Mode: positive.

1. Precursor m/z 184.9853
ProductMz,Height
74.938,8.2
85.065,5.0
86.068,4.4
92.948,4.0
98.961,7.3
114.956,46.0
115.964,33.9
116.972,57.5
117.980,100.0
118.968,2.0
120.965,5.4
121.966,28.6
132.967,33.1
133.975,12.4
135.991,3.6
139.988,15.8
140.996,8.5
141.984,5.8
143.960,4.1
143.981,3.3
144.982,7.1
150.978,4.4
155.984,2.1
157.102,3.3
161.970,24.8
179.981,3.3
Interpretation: Reads as inorganic or metal-containing ion. RT = 394 s

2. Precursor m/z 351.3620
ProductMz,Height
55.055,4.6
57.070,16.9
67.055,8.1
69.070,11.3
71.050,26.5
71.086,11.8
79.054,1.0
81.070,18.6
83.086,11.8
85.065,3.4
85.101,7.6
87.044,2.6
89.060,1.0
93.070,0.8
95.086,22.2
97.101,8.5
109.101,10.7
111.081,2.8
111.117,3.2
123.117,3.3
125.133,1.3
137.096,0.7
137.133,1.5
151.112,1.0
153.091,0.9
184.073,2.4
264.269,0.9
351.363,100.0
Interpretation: Tentative composition C24H47O+. RT = 397 s.
Peak formulas, by exact mass: m/z 55.055 C4H7+; m/z 57.070 C4H9+; m/z 67.055 C5H7+; m/z 69.070 C5H9+; m/z 71.050 C4H7O+; m/z 71.086 C5H11+; m/z 81.070 C6H9+; m/z 83.086 C6H11+; m/z 85.065 C5H9O+; m/z 85.101 C6H13+; m/z 95.086 C7H11+; m/z 97.101 C7H13+; m/z 109.101 C8H13+; m/z 111.081 C7H11O+; m/z 111.117 C8H15+; m/z 123.117 C9H15+; m/z 125.133 C9H17+; m/z 137.133 C10H17+; m/z 351.363 C24H47O+ (precursor)
Candidates for C24H48O2 [M+H-H2O]+, with the chance of each: 0.08 CCCCCCCCCCCCCCCCCCCCC(=O)CCCO (in silico); 0.03 CCCCCCCCCCCCCCCCCCC(O)CC(=O)CCC (in silico); 0.89 not listed

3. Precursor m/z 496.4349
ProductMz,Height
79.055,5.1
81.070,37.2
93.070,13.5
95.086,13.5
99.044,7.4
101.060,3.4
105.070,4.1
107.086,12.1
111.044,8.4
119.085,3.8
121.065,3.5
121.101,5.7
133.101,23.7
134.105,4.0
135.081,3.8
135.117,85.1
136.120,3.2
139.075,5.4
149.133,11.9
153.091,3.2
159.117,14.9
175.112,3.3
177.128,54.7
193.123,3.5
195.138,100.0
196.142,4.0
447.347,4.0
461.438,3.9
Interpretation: Tentative composition C30H58NO4+. RT = 392 s.
Peak formulas, by exact mass: m/z 79.055 C6H7+; m/z 81.070 C6H9+; m/z 93.070 C7H9+; m/z 95.086 C7H11+; m/z 99.044 C5H7O2+; m/z 105.070 C8H9+; m/z 107.086 C8H11+; m/z 111.044 C6H7O2+; m/z 135.117 C10H15+; m/z 139.075 C8H11O2+; m/z 149.133 C11H17+; m/z 159.117 C12H15+; m/z 177.128 C12H17O+; m/z 195.138 C12H19O2+

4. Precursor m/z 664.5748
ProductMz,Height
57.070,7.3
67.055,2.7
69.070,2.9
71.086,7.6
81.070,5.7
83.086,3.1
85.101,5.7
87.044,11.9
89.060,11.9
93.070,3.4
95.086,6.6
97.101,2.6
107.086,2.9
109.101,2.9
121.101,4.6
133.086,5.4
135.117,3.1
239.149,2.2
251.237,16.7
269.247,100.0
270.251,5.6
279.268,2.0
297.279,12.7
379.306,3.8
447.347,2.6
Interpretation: Fragments with one fitting formula: 95.086 C7H11+, 89.060 C4H9O2+, 87.044 C4H7O2+, 85.101 C6H13+, 81.070 C6H9+, 71.086 C5H11+, 57.070 C4H9+. Formula: undetermined. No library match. RT = 397 s

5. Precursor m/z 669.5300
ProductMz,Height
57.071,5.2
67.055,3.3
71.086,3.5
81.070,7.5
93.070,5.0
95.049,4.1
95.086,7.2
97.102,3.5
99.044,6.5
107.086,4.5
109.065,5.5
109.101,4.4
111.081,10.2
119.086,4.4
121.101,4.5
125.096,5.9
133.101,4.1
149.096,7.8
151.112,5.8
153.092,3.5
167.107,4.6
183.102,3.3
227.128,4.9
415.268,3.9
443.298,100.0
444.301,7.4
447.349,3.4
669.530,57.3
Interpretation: Candidate ion formulas, none certain: C39H73O8+ 0.77. The first would be C39H72O8 as [M+H]+. If C39H73O8+: main product ions: 443.298 C24H43O7+, 227.128 C12H19O4+, 167.107 C10H15O2+, 151.112 C10H15O+, 119.086 C9H11+, 111.081 C7H11O+, 109.101 C8H13+, 109.065 C7H9O+, 107.086 C8H11+, 99.044 C5H7O2+, 95.086 C7H11+, 95.049 C6H7O+, 93.070 C7H9+, 81.070 C6H9+, 57.071 C4H9+. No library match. RT = 396 s

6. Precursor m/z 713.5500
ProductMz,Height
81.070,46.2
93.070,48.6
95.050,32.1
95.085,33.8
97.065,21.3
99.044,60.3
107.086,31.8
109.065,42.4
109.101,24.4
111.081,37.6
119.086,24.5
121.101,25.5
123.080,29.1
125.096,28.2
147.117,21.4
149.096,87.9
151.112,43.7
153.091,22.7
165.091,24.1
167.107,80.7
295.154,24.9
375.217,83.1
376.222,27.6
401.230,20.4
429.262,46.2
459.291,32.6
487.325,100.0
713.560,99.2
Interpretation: Fragments with one fitting formula: 151.112 C10H15O+, 147.117 C11H15+, 119.086 C9H11+, 111.081 C7H11O+, 109.101 C8H13+, 107.086 C8H11+, 95.085 C7H11+, 95.050 C6H7O+, 93.070 C7H9+, 81.070 C6H9+. Formula: undetermined. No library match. RT = 396 s

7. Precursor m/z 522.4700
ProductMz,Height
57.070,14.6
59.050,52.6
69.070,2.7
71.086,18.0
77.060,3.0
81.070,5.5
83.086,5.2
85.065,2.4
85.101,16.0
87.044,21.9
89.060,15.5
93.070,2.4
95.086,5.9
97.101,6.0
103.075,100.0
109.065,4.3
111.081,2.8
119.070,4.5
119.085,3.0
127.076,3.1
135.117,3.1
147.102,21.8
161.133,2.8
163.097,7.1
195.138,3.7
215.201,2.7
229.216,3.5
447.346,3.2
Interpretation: Fragments with one fitting formula: 97.101 C7H13+, 95.086 C7H11+, 89.060 C4H9O2+, 87.044 C4H7O2+, 85.101 C6H13+, 83.086 C6H11+, 81.070 C6H9+, 71.086 C5H11+, 59.050 C3H7O+, 57.070 C4H9+. Often a marker: 89.060 (polyethylene glycol unit); isomers are possible. Formula: undetermined. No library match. RT = 393 s

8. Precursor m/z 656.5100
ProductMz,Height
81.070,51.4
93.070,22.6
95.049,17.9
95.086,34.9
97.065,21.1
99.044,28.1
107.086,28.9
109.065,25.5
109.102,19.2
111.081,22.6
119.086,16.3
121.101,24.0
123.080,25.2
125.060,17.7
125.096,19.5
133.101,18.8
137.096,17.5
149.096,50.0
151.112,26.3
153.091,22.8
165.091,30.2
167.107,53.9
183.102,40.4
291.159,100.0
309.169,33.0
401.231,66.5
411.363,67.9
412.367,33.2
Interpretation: [M+NH4]+ of C37H66O8; a weak lead is Squamostatin-A, CCCCCCC(O)CCCC(O)C1CCC(C(O)CCC(O)C2CCC(CCCCCCCCCC3=CC(C)OC3=O)O2)O1 or something close to it. Class: Fatty Acyls. RT = 395 s.
Peak formulas, by exact mass: m/z 81.070 C6H9+; m/z 93.070 C7H9+; m/z 95.049 C6H7O+; m/z 95.086 C7H11+; m/z 97.065 C6H9O+; m/z 99.044 C5H7O2+; m/z 107.086 C8H11+; m/z 109.065 C7H9O+; m/z 109.102 C8H13+; m/z 111.081 C7H11O+; m/z 119.086 C9H11+; m/z 125.060 C7H9O2+; m/z 137.096 C9H13O+; m/z 151.112 C10H15O+; m/z 165.091 C10H13O2+; m/z 167.107 C10H15O2+; m/z 183.102 C10H15O3+; m/z 291.159 C17H23O4+; m/z 309.169 C17H25O5+

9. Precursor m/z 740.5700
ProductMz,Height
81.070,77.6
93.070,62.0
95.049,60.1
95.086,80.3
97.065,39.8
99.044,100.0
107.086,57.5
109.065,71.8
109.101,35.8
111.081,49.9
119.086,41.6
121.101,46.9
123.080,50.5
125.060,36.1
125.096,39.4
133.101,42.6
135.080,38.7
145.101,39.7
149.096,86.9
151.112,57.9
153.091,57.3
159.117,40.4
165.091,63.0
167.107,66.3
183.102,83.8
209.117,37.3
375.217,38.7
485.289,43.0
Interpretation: Fragments with one fitting formula: 159.117 C12H15+, 145.101 C11H13+, 125.060 C7H9O2+, 119.086 C9H11+, 111.081 C7H11O+, 109.101 C8H13+, 107.086 C8H11+, 95.086 C7H11+, 93.070 C7H9+, 81.070 C6H9+. Candidate ion formulas, none certain: C42H78NO9+ 0.31. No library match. RT = 392 s

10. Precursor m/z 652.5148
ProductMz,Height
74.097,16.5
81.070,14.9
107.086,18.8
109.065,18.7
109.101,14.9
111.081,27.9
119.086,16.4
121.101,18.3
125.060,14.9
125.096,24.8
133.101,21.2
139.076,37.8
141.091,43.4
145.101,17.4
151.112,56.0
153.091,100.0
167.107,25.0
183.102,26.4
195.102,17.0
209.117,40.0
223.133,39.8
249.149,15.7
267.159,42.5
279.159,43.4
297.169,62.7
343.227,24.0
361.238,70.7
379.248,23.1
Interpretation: Ion C38H70NO7+, likely [M+NH4]+ of C38H66O7; structure open. RT = 393 s.
Peak formulas, by exact mass: m/z 81.070 C6H9+; m/z 107.086 C8H11+; m/z 109.065 C7H9O+; m/z 109.101 C8H13+; m/z 111.081 C7H11O+; m/z 119.086 C9H11+; m/z 125.060 C7H9O2+; m/z 139.076 C8H11O2+; m/z 141.091 C8H13O2+; m/z 145.101 C11H13+; m/z 151.112 C10H15O+; m/z 167.107 C10H15O2+; m/z 183.102 C10H15O3+; m/z 195.102 C11H15O3+; m/z 209.117 C12H17O3+; m/z 223.133 C13H19O3+; m/z 249.149 C15H21O3+; m/z 267.159 C15H23O4+; m/z 279.159 C16H23O4+; m/z 297.169 C16H25O5+; m/z 343.227 C22H31O3+; m/z 379.248 C22H35O5+

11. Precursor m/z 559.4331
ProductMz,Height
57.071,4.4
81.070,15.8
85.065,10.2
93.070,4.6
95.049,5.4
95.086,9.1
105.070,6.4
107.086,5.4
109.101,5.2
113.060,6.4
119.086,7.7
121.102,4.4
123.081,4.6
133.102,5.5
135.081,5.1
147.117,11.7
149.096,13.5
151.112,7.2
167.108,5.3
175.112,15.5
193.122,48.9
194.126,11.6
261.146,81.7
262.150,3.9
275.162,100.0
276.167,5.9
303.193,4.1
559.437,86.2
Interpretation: Tentative composition C33H60NaO5+. A better scan would help confirm this. RT = 395 s.
Peak formulas, by exact mass: m/z 57.071 C4H9+; m/z 81.070 C6H9+; m/z 85.065 C5H9O+; m/z 93.070 C7H9+; m/z 95.049 C6H7O+; m/z 95.086 C7H11+; m/z 105.070 C8H9+; m/z 107.086 C8H11+; m/z 109.101 C8H13+; m/z 113.060 C6H9O2+; m/z 119.086 C9H11+; m/z 147.117 C11H15+; m/z 151.112 C10H15O+; m/z 167.108 C10H15O2+; m/z 175.112 C12H15O+; m/z 193.122 C12H17O2+; m/z 261.146 C14H22NaO3+; m/z 275.162 C15H24NaO3+; m/z 303.193 C17H28NaO3+; m/z 559.437 C33H60NaO5+ (precursor)

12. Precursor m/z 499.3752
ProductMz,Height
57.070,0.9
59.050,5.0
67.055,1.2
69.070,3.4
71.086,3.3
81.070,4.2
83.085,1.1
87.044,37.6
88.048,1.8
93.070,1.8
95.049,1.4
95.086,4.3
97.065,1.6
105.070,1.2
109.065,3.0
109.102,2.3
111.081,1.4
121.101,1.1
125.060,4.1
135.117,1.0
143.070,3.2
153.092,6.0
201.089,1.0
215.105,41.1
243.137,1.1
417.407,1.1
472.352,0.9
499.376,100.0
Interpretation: Ion C30H52NaO4+, likely [M+Na]+ of C30H52O4; structure open. Another ion of the same compound would help confirm this. RT = 390 s.
Peak formulas, by exact mass: m/z 59.050 C3H7O+; m/z 69.070 C5H9+; m/z 71.086 C5H11+; m/z 81.070 C6H9+; m/z 87.044 C4H7O2+; m/z 93.070 C7H9+; m/z 95.086 C7H11+; m/z 109.065 C7H9O+; m/z 109.102 C8H13+; m/z 125.060 C7H9O2+; m/z 143.070 C7H11O3+; m/z 215.105 C12H16NaO2+; m/z 499.376 C30H52NaO4+ (precursor)

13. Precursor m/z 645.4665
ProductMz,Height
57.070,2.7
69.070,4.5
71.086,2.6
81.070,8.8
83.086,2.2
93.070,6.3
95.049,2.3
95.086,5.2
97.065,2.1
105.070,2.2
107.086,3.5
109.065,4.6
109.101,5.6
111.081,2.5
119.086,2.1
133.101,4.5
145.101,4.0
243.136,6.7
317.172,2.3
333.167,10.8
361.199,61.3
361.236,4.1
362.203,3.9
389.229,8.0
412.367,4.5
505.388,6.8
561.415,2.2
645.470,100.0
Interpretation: Tentative composition C37H66NaO7+. A better scan would help confirm this. RT = 390 s.
Peak formulas, by exact mass: m/z 57.070 C4H9+; m/z 69.070 C5H9+; m/z 71.086 C5H11+; m/z 81.070 C6H9+; m/z 93.070 C7H9+; m/z 95.086 C7H11+; m/z 107.086 C8H11+; m/z 109.065 C7H9O+; m/z 109.101 C8H13+; m/z 111.081 C7H11O+; m/z 145.101 C11H13+; m/z 243.136 C14H20NaO2+; m/z 333.167 C17H26NaO5+; m/z 361.199 C19H30NaO5+; m/z 389.229 C21H34NaO5+; m/z 645.470 C37H66NaO7+ (precursor)

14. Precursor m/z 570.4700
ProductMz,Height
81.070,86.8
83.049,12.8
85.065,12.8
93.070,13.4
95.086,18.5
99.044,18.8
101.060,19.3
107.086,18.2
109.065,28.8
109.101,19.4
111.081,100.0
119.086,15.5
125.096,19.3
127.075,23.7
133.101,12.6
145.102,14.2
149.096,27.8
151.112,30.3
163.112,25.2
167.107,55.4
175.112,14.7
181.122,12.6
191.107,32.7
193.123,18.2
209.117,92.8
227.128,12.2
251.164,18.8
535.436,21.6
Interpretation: Ion C33H64NO6+, likely [M+NH4]+ of C33H60O6; structure open. Another ion of the same compound would help confirm this. RT = 392 s.
Peak formulas, by exact mass: m/z 81.070 C6H9+; m/z 83.049 C5H7O+; m/z 85.065 C5H9O+; m/z 93.070 C7H9+; m/z 95.086 C7H11+; m/z 99.044 C5H7O2+; m/z 101.060 C5H9O2+; m/z 107.086 C8H11+; m/z 109.065 C7H9O+; m/z 109.101 C8H13+; m/z 111.081 C7H11O+; m/z 119.086 C9H11+; m/z 127.075 C7H11O2+; m/z 145.102 C11H13+; m/z 151.112 C10H15O+; m/z 163.112 C11H15O+; m/z 167.107 C10H15O2+; m/z 175.112 C12H15O+; m/z 181.122 C11H17O2+; m/z 191.107 C12H15O2+; m/z 193.123 C12H17O2+; m/z 209.117 C12H17O3+; m/z 227.128 C12H19O4+; m/z 251.164 C15H23O3+; m/z 535.436 C33H59O5+ (H2O + NH3 lost)

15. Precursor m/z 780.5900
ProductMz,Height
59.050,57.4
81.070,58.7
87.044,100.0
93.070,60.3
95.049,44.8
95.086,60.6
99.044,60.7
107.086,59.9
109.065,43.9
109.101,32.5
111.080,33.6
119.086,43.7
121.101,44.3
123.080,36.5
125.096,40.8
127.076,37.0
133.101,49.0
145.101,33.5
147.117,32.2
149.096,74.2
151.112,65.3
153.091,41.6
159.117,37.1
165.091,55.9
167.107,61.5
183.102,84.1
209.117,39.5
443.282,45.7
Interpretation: Fragments with one fitting formula: 159.117 C12H15+, 147.117 C11H15+, 145.101 C11H13+, 127.076 C7H11O2+, 119.086 C9H11+, 109.101 C8H13+, 107.086 C8H11+, 95.086 C7H11+, 93.070 C7H9+, 87.044 C4H7O2+, 81.070 C6H9+, 59.050 C3H7O+. Formula: undetermined. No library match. RT = 395 s

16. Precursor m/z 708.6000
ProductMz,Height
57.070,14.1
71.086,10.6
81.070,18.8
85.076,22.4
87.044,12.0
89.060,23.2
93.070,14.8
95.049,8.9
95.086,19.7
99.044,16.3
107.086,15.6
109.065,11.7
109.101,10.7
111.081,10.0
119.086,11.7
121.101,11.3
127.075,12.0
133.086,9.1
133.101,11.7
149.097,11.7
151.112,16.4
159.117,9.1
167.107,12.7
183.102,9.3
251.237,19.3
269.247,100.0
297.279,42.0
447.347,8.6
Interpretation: Fragments with one fitting formula: 159.117 C12H15+, 151.112 C10H15O+, 119.086 C9H11+, 111.081 C7H11O+, 109.101 C8H13+, 107.086 C8H11+, 95.086 C7H11+, 93.070 C7H9+, 89.060 C4H9O2+, 87.044 C4H7O2+, 85.076 C4H9N2+, 81.070 C6H9+, 71.086 C5H11+, 57.070 C4H9+. Often a marker: 89.060 (polyethylene glycol unit); isomers are possible. Candidate ion formulas, none certain: C39H82NO9+ 0.21. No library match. RT = 397 s

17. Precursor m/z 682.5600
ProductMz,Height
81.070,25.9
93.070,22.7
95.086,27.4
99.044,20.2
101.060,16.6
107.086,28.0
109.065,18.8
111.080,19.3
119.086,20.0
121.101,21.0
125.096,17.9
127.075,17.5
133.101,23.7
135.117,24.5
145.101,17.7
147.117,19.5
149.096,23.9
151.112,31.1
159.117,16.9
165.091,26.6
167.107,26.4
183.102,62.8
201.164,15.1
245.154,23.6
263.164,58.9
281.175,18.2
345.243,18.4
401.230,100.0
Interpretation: Fragments with one fitting formula: 159.117 C12H15+, 147.117 C11H15+, 145.101 C11H13+, 135.117 C10H15+, 119.086 C9H11+, 107.086 C8H11+, 95.086 C7H11+, 93.070 C7H9+, 81.070 C6H9+. Formula: undetermined. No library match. RT = 393 s

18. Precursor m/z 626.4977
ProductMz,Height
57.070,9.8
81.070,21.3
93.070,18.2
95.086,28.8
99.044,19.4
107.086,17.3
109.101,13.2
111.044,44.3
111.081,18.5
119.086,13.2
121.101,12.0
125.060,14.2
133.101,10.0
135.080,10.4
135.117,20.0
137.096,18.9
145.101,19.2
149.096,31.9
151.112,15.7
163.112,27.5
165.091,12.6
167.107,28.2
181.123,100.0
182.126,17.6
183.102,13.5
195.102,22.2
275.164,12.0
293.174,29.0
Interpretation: Tentative composition C36H68NO7+. A better scan would help confirm this. RT = 394 s.
Peak formulas, by exact mass: m/z 57.070 C4H9+; m/z 81.070 C6H9+; m/z 93.070 C7H9+; m/z 95.086 C7H11+; m/z 99.044 C5H7O2+; m/z 107.086 C8H11+; m/z 109.101 C8H13+; m/z 111.044 C6H7O2+; m/z 111.081 C7H11O+; m/z 119.086 C9H11+; m/z 125.060 C7H9O2+; m/z 135.117 C10H15+; m/z 137.096 C9H13O+; m/z 145.101 C11H13+; m/z 151.112 C10H15O+; m/z 163.112 C11H15O+; m/z 165.091 C10H13O2+; m/z 167.107 C10H15O2+; m/z 181.123 C11H17O2+; m/z 183.102 C10H15O3+; m/z 195.102 C11H15O3+; m/z 275.164 C17H23O3+; m/z 293.174 C17H25O4+

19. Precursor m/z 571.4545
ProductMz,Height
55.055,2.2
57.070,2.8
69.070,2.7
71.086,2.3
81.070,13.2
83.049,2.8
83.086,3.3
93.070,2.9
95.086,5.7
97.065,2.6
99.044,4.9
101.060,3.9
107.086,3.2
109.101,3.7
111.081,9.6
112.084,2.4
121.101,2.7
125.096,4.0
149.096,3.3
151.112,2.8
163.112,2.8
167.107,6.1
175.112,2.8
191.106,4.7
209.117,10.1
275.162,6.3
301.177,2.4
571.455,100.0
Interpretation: Fragments with one fitting formula: 163.112 C11H15O+, 151.112 C10H15O+, 109.101 C8H13+, 107.086 C8H11+, 95.086 C7H11+, 93.070 C7H9+, 83.086 C6H11+, 83.049 C5H7O+, 81.070 C6H9+, 71.086 C5H11+, 69.070 C5H9+, 57.070 C4H9+, 55.055 C4H7+. Candidate ion formulas, none certain: C33H63O7+ 0.27. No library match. RT = 390 s

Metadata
Organism or sample type: Homo sapiens
Instrument: Q Exactive
Preparation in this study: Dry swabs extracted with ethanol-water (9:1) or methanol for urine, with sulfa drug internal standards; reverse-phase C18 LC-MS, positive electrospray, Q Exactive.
Extract: ethanol-water (9:1)
Method: C18 positive ESI, Q Exactive
Clinical group: healthy
Material: oral cavity
Study: Amerindians UrbanizationGradient
